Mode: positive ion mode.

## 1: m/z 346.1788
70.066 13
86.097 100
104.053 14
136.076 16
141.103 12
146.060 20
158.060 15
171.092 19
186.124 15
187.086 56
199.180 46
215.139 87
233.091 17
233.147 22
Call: By mass alone: 136.076 C8H10NO+. Often a marker: 136.076 (tyrosine immonium); isomers are possible. Formula: undetermined. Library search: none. Retention 2.3 min.

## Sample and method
Source: Mus musculus
Instrument: impact
Study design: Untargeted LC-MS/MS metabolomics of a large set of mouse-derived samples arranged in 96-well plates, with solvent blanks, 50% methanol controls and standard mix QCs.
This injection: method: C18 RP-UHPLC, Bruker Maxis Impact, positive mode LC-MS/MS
Keywords: GNPS, Metabolomics, mus musculus
